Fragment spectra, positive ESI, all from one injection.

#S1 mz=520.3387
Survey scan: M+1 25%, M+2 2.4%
[184.038] 999 = C4H11NO5P+
[185.139] 54
[502.452] 627
[503.423] 200
Which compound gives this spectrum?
A weak lead: LPC 18:2, C26H50NO7P, [M+H]+. A better scan would help confirm this. (p = 0.57). Observed at 81.2 min. Collision energy 35.

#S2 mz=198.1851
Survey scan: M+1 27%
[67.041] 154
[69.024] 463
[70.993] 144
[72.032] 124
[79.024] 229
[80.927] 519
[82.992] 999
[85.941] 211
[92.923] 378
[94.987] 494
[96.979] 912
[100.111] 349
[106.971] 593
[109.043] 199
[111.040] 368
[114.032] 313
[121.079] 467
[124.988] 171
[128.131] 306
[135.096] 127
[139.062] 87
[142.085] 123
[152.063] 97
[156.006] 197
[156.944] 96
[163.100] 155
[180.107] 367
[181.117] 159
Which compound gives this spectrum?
Best ion formula, uncertain: C12H24NO+. Some main peaks are unassigned, so the spectrum may be mixed. Observed at 81.3 min. Collision energy 35.

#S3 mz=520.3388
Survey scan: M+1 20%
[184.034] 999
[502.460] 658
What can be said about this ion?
Best ion formula, uncertain: C26H51NO7P+. A better scan would help confirm this. Some main peaks are unassigned, so the spectrum may be mixed. Observed at 81.5 min. Collision energy 35.

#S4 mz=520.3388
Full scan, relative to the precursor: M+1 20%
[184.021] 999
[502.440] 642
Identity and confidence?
Best ion formula, uncertain: C26H51NO7P+. A better scan would help confirm this. Some main peaks are unassigned, so the spectrum may be mixed. Observed at 81.6 min. Collision energy 35.

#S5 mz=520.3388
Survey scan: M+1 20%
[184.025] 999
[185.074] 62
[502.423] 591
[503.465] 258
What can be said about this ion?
Best ion formula, uncertain: C26H51NO7P+. Observed at 81.6 min. Collision energy 35.

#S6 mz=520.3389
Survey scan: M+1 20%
[183.965] 999 = C2H3NO7P+
[502.413] 639
What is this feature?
A weak lead: LPC 18:2, C26H50NO7P, [M+H]+. A better scan would help confirm this. (p = 0.66). Observed at 81.6 min. Collision energy 35.

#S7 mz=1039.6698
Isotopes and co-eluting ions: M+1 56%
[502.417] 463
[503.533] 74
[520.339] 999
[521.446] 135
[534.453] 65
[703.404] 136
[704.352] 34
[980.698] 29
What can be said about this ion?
Best ion formula, uncertain: C52H101N2O14P2+. Another ion of the same compound would help confirm this. Some main peaks are unassigned, so the spectrum may be mixed. Observed at 81.7 min. Collision energy 35.

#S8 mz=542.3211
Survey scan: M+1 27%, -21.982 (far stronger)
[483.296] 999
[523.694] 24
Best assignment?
Best ion formula, uncertain: C26H50NNaO7P+. Another ion of the same compound would help confirm this. Some main peaks are unassigned, so the spectrum may be mixed. Observed at 81.8 min. Collision energy 35.

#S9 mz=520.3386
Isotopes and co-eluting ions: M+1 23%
[184.038] 999 = C4H11NO5P+
[502.428] 755
Best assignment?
Best ion formula, uncertain: C26H51NO7P+. A better scan would help confirm this. (p = 0.71). Observed at 82.0 min. Collision energy 35.

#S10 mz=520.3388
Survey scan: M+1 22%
[184.017] 999 = C7H7NO3P+
[502.438] 730
Which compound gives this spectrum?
Best ion formula, uncertain: C26H51NO7P+. A better scan would help confirm this. (p = 0.71). Observed at 82.0 min. Collision energy 35.

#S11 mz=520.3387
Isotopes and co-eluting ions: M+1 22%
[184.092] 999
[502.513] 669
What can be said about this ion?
Best ion formula, uncertain: C26H51NO7P+. A better scan would help confirm this. Some main peaks are unassigned, so the spectrum may be mixed. Observed at 82.0 min. Collision energy 35.

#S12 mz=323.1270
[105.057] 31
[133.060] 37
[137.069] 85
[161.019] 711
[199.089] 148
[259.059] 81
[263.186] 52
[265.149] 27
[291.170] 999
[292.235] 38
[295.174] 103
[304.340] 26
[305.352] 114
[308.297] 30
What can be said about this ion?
Best ion formula, uncertain: C20H19O4+. A better scan would help confirm this. Some main peaks are unassigned, so the spectrum may be mixed. Observed at 82.1 min. Collision energy 35.

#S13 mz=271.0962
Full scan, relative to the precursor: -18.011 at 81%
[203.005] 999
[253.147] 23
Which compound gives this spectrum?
Best ion formula, uncertain: C16H15O4+. A better scan would help confirm this. Some main peaks are unassigned, so the spectrum may be mixed. Observed at 82.3 min. Collision energy 35.

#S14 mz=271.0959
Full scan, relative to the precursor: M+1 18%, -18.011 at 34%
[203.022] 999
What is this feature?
Best ion formula, uncertain: C16H15O4+. A better scan would help confirm this. Some main peaks are unassigned, so the spectrum may be mixed. Observed at 82.3 min. Collision energy 35.

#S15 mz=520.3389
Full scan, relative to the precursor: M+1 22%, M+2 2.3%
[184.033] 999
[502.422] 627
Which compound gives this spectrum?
Best ion formula, uncertain: C26H51NO7P+. A better scan would help confirm this. Some main peaks are unassigned, so the spectrum may be mixed. Observed at 82.4 min. Collision energy 35.

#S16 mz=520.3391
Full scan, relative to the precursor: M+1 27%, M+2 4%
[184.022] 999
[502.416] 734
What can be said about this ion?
Best ion formula, uncertain: C26H51NO7P+. A better scan would help confirm this. Observed at 82.4 min. Collision energy 35.

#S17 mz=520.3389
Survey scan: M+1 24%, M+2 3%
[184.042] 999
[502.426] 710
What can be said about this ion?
Best ion formula, uncertain: C26H51NO7P+. A better scan would help confirm this. Some main peaks are unassigned, so the spectrum may be mixed. Observed at 82.4 min. Collision energy 35.

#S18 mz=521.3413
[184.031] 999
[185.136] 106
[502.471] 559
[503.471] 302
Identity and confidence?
A weak lead: LPC 18:2, C26H50NO7P, [M+H]+. What was isolated is the M+1 isotope of that ion. (p = 0.62) The spectrum may be mixed. Observed at 82.5 min. Collision energy 35.

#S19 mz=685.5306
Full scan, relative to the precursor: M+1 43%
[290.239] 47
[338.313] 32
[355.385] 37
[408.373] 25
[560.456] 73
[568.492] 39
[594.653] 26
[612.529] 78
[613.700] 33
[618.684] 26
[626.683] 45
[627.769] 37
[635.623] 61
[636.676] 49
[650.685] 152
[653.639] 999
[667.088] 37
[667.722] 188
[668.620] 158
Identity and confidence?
Reads as inorganic or metal-containing ion. (p = 0.65). Observed at 82.8 min. Collision energy 35.

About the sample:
Listed for the study as a whole: Petroselinum crispum, blank sample
Instrument: LTQ-FT (Thermo Fisher Scientific)
Sample metadata: tissue: root; organism: Petroselinum crispum; treatment: cultivation shelf grown; cultivar: Paramount
Study: LC-MS analysis of parsley
Accession: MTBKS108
